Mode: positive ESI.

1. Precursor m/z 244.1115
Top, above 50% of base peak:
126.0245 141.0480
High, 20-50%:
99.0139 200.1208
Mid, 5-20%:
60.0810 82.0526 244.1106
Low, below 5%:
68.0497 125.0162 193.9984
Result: Small ions: 60.0810 C3H10N+. No confident formula. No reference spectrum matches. RT 551 s.

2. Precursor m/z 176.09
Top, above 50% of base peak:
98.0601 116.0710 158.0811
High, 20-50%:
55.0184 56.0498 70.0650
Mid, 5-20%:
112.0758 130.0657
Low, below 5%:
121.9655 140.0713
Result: Small ions: 158.0811 C7H12NO3+, 112.0758 C6H10NO+, 98.0601 C5H8NO+, 70.0650 C4H8N+. No confident formula. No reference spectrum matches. RT 547 s.

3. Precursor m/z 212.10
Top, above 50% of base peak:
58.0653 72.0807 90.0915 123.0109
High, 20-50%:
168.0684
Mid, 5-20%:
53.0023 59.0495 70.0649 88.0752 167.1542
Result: Small ions: 90.0915 C4H12NO+, 88.0752 C4H10NO+, 72.0807 C4H10N+, 70.0649 C4H8N+, 59.0495 C3H7O+, 58.0653 C3H8N+. No confident formula. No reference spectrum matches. RT 544 s.

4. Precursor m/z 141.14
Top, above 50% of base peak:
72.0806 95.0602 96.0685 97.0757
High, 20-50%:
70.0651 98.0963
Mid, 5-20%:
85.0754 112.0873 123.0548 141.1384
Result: Small ions: 98.0963 C6H12N+, 97.0757 C5H9N2+, 85.0754 C4H9N2+, 72.0806 C4H10N+, 70.0651 C4H8N+. No confident formula. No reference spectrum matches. RT 549 s.

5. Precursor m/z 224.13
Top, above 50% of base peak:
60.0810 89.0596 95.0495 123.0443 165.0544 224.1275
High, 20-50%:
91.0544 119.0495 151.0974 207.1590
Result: Small ions: 123.0443 C7H7O2+, 95.0495 C6H7O+, 91.0544 C7H7+, 89.0596 C4H9O2+, 60.0810 C3H10N+. No confident formula. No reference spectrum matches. RT 548 s.

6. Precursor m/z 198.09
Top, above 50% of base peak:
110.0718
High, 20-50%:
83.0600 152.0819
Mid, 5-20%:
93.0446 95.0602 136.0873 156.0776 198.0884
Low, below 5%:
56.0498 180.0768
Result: No confident formula. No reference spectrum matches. RT 549 s.

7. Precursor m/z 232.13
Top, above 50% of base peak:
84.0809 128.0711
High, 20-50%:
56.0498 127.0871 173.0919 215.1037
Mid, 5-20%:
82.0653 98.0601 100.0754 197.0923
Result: Small ions: 173.0919 C7H13N2O3+, 128.0711 C6H10NO2+, 127.0871 C6H11N2O+, 100.0754 C5H10NO+, 98.0601 C5H8NO+, 84.0809 C5H10N+, 82.0653 C5H8N+, 56.0498 C3H6N+. No confident formula. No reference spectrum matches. RT 550 s.

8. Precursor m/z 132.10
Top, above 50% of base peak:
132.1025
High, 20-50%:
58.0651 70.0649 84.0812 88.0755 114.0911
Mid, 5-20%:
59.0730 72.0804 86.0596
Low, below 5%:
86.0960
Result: Small ions: 114.0911 C6H12NO+, 88.0755 C4H10NO+, 86.0960 C5H12N+, 86.0596 C4H8NO+, 72.0804 C4H10N+, 70.0649 C4H8N+, 58.0651 C3H8N+. No confident formula. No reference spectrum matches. RT 547 s.

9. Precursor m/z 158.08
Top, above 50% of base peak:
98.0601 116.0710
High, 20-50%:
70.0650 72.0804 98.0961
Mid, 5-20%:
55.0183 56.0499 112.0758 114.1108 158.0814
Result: Small ions: 116.0710 C5H10NO2+, 112.0758 C6H10NO+, 98.0961 C6H12N+, 98.0601 C5H8NO+, 72.0804 C4H10N+, 70.0650 C4H8N+, 56.0499 C3H6N+, 55.0183 C3H3O+. No confident formula. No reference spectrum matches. RT 546 s.

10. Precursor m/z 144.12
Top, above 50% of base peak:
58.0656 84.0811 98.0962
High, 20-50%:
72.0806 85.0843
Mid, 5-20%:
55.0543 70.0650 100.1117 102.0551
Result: No confident formula. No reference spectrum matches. RT 548 s.

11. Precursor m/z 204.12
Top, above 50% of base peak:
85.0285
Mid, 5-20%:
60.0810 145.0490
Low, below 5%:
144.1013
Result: Small ions: 60.0810 C3H10N+. No confident formula. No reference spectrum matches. RT 547 s.

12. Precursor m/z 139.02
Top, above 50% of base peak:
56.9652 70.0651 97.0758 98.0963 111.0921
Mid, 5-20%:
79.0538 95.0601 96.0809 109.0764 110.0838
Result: Small ions: 79.0538 C6H7+. No confident formula. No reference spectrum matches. RT 545 s.

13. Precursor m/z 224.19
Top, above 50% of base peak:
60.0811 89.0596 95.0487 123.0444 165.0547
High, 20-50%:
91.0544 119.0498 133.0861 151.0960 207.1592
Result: Small ions: 60.0811 C3H10N+. No confident formula. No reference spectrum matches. RT 548 s.

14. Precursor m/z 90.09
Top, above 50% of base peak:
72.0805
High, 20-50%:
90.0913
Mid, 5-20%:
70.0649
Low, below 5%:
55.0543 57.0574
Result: Small ions: 72.0805 C4H10N+. No confident formula. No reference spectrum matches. RT 552 s.

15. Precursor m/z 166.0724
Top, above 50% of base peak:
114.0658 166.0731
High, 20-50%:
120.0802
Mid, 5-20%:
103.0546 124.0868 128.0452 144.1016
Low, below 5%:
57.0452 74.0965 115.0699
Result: Small ions: 120.0802 C8H10N+. No confident formula. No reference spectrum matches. RT 551 s.

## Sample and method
Species: Homo sapiens
Mass spectrometer: Q Exactive
Extract: chloroform/methanol/water (1:3:1)
Smoking: NonSmoker
Clinical group: resistant hypertension patients
Material: urine
Method: pHILIC, Q Exactive, positive mode MS/MS
Title: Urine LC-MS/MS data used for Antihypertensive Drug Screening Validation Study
